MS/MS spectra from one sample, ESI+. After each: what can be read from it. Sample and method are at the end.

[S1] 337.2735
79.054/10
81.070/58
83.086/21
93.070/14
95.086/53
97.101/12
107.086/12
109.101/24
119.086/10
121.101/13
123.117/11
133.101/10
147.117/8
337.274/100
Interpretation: Tentatively the lipid MG 18:2 (C21H38O4, [M+H-H2O]+). RT 5.1 min.
Peak formulas, by exact mass: 337.274 = C21H37O3+ precursor; 147.117 = C11H15+; 133.101 = C10H13+; 123.117 = C9H15+; 121.101 = C9H13+; 119.086 = C9H11+; 109.101 = C8H13+; 107.086 = C8H11+; 97.101 = C7H13+; 95.086 = C7H11+; 93.070 = C7H9+; 83.086 = C6H11+; 81.070 = C6H9+; 79.054 = C6H7+

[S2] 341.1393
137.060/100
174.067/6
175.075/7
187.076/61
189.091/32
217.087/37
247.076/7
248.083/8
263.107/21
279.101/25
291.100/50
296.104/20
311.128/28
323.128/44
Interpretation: [M+H-H2O]+ of C20H22O6; a weak lead is pinoresinol, COc1cc(C2OCC3C(c4ccc(O)c(OC)c4)OCC23)ccc1O or something close to it. RT 2.7 min.
Peak formulas, by exact mass: 323.128 = C20H19O4+; 311.128 = C19H19O4+; 296.104 = C18H16O4+•; 279.101 = C18H15O3+; 263.107 = C18H15O2+; 247.076 = C17H11O2+; 217.087 = C13H13O3+; 189.091 = C12H13O2+; 187.076 = C12H11O2+; 175.075 = C11H11O2+; 137.060 = C8H9O2+
Chance of each structure for C20H22O6 [M+H-H2O]+: pinoresinol, COc1cc(C2OCC3C(c4ccc(O)c(OC)c4)OCC23)ccc1O, p=35%; COc1cc(C2c3cc(O)c(OC)cc3CC3C(O)OCC23)ccc1O, p=8%; COc1cc(C2c3cc(O)c(OC)cc3C(O)C3COCC23)ccc1O, p=7%; none of these, p=50%

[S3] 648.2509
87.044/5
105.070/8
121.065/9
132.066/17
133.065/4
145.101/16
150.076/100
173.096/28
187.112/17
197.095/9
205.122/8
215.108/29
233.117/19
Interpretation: By mass alone: 150.076 C5H12NO4+, 145.101 C11H13+, 132.066 C5H10NO3+, 121.065 C8H9O+, 105.070 C8H9+. Formula candidates: C41H34N3O5+ (score 0.08, explains 93%). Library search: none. RT 2.9 min.

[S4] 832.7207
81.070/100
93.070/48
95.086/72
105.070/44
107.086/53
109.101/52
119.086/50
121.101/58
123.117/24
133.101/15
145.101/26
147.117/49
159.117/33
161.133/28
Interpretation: By mass alone: 161.133 C12H17+, 159.117 C12H15+, 147.117 C11H15+, 133.101 C10H13+, 123.117 C9H15+, 121.101 C9H13+, 119.086 C9H11+, 109.101 C8H13+, 107.086 C8H11+, 105.070 C8H9+, 95.086 C7H11+, 93.070 C7H9+, 81.070 C6H9+. No formula scored well. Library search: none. RT 7.5 min.

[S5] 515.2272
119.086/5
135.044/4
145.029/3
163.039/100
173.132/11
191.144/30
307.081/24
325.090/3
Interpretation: Ion formula probably C28H35O9+. RT 2.9 min.
Peak formulas, by exact mass: 307.081 = C15H15O7+; 191.144 = C13H19O+; 173.132 = C13H17+; 163.039 = C9H7O3+; 135.044 = C8H7O2+; 119.086 = C9H11+

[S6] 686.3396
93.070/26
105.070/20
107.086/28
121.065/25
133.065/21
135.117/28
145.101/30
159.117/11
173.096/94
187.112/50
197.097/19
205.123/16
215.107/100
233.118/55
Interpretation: Formula candidates: C33H52NO14+ (score 0.71, explains 100%). If right, neutral C33H48O14, [M+NH4]+. Assuming C33H52NO14+: peaks explained: 233.118 C14H17O3+, 215.107 C14H15O2+, 205.123 C13H17O2+, 197.097 C14H13O+, 187.112 C13H15O+, 173.096 C12H13O+, 159.117 C12H15+, 145.101 C11H13+, 135.117 C10H15+, 133.065 C9H9O+, 121.065 C8H9O+, 107.086 C8H11+, 105.070 C8H9+, 93.070 C7H9+. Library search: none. RT 3.8 min.

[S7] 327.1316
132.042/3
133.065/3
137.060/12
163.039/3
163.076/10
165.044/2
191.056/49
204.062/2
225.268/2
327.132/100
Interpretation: Ion formula probably C16H20N2NaO4+. RT 2.6 min.
Peak formulas, by exact mass: 327.132 = C16H20N2NaO4+ precursor; 191.056 = C8H10NNaO3+•; 163.076 = C10H11O2+; 163.039 = C9H7O3+; 137.060 = C8H9O2+; 133.065 = C9H9O+; 132.042 = C6H7NNaO+

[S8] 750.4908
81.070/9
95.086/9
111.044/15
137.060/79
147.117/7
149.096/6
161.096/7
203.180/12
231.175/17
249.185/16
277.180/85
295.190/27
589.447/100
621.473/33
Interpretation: By mass alone: 149.096 C10H13O+, 147.117 C11H15+, 111.044 C6H7O2+, 95.086 C7H11+, 81.070 C6H9+. Formula candidates: C40H68N3O10+ (score 0.13, explains 97%). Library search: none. RT 5.2 min.

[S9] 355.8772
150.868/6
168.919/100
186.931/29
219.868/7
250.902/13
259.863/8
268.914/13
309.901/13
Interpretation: Likely inorganic or metal-containing ion. RT 7.8 min.

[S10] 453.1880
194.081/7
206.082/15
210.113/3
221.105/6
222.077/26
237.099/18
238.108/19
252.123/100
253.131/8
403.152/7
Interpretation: Ion formula probably C21H29N2O9+. This ion alone may not settle the call. RT 3.1 min.
Peak formulas, by exact mass: 252.123 = C13H18NO4+; 238.108 = C12H16NO4+; 237.099 = C12H15NO4+•; 222.077 = C11H12NO4+; 206.082 = C11H12NO3+; 194.081 = C10H12NO3+

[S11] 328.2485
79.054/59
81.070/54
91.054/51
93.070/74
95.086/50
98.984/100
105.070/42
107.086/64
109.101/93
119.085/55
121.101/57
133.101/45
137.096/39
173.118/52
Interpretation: Likely formula C18H30O4 ([M+NH4]+, ion C18H34NO4+). RT 4.6 min.
Peak formulas, by exact mass: 173.118 = C9H17O3+; 137.096 = C9H13O+; 133.101 = C10H13+; 121.101 = C9H13+; 119.085 = C9H11+; 109.101 = C8H13+; 107.086 = C8H11+; 105.070 = C8H9+; 95.086 = C7H11+; 93.070 = C7H9+; 91.054 = C7H7+; 81.070 = C6H9+; 79.054 = C6H7+

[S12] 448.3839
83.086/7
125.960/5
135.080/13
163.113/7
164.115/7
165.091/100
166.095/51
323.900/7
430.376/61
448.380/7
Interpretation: By mass alone: 135.080 C9H11O+, 83.086 C6H11+. No formula scored well. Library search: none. RT 7.0 min.

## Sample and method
Organism or sample type: Cucumis melo (melon)
Mass spectrometer: Q Exactive
Treatment: Bacillus subtilis triple mutant alone
Time: 5 days
Material: leaves
Data set: bacterized leaves
